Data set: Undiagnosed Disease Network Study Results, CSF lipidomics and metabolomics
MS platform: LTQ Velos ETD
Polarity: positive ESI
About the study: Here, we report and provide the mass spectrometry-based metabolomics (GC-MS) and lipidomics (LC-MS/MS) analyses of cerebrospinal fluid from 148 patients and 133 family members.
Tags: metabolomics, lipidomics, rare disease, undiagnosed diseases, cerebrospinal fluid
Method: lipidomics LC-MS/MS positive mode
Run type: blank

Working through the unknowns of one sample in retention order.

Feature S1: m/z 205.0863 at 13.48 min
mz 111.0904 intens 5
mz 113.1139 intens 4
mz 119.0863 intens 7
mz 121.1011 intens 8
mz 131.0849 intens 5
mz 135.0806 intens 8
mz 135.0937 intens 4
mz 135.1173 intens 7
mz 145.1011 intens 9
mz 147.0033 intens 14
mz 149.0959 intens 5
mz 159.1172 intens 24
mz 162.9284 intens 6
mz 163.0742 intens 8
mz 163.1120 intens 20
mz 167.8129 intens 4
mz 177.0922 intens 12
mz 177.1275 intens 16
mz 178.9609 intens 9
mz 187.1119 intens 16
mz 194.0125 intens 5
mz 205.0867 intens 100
Tentative composition C12H13O3+. A better scan would help confirm this.

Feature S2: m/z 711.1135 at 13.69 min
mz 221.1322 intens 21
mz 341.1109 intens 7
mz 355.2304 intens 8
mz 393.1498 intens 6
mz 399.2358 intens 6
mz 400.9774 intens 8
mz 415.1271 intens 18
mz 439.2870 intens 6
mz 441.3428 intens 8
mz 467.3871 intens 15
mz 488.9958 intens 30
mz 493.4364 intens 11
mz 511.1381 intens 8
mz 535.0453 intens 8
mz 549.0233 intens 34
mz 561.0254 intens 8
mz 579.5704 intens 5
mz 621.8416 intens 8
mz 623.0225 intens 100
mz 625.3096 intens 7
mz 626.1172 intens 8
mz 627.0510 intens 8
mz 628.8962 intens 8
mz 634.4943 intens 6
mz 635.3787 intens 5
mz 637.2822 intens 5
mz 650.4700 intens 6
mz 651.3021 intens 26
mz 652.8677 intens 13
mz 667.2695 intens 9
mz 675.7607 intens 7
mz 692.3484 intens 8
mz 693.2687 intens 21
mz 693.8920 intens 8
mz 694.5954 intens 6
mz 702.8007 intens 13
Reads as siloxane background ion. A better scan would help confirm this.

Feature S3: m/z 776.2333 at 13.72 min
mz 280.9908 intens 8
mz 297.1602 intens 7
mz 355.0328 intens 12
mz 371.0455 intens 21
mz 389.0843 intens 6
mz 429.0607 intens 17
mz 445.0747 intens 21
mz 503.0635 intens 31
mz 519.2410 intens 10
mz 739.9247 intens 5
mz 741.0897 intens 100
Reads as siloxane background ion. A better scan would help confirm this.

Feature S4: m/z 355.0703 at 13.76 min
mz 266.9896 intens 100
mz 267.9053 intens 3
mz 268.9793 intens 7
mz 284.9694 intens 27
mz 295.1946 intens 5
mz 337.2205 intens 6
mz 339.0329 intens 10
Reads as inorganic or metal-containing ion. A better scan would help confirm this.

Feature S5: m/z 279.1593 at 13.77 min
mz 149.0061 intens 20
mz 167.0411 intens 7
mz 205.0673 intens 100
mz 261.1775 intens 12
The ion is C16H23O4+. A better scan would help confirm this. Some main peaks are unassigned, so the spectrum may be mixed.

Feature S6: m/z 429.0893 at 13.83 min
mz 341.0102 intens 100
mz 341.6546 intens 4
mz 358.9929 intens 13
Reads as siloxane background ion. A better scan would help confirm this.

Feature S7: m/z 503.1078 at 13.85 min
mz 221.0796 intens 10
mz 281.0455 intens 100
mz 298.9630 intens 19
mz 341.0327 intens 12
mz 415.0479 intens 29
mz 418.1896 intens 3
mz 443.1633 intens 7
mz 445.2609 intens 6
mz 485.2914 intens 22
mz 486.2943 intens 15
Reads as siloxane background ion. A better scan would help confirm this.

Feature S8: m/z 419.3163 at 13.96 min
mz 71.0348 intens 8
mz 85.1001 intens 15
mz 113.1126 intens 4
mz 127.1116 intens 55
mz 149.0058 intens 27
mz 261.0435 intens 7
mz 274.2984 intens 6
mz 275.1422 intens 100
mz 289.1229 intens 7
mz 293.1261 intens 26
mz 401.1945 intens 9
Tentative composition C26H43O4+. A better scan would help confirm this. Some main peaks are unassigned, so the spectrum may be mixed.

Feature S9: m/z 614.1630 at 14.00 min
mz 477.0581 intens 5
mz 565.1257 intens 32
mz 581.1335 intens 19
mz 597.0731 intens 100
Reads as siloxane background ion. A better scan would help confirm this.

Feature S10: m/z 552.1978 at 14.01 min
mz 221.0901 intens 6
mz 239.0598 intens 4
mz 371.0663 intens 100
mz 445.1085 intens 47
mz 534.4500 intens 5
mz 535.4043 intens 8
Reads as siloxane background ion. A better scan would help confirm this.

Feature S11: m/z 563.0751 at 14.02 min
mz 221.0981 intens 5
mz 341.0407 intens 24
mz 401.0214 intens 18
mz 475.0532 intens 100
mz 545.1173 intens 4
Reads as siloxane background ion. A better scan would help confirm this.

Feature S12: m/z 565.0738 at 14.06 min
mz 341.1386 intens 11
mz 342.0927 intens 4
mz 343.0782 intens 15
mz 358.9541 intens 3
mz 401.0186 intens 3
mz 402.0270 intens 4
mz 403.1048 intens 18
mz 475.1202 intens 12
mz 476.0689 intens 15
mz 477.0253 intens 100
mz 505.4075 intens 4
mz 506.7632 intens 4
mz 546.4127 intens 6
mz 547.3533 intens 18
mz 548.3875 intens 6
Reads as siloxane background ion. A better scan would help confirm this.

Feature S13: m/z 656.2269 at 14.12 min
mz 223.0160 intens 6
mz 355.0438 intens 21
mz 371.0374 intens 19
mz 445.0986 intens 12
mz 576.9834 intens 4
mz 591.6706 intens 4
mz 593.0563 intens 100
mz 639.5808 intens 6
Reads as siloxane background ion. A better scan would help confirm this.

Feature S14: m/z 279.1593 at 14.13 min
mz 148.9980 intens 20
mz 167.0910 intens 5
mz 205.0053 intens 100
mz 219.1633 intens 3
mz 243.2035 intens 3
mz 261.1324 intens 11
The ion is C16H23O4+. A better scan would help confirm this. Some main peaks are unassigned, so the spectrum may be mixed.

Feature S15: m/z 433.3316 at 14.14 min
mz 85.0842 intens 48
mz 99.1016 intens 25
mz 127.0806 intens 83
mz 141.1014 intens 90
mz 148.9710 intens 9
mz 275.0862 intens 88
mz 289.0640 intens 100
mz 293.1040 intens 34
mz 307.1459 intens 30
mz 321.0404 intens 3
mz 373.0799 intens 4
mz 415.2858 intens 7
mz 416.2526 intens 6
Tentative composition C27H45O4+. A better scan would help confirm this. Some main peaks are unassigned, so the spectrum may be mixed.
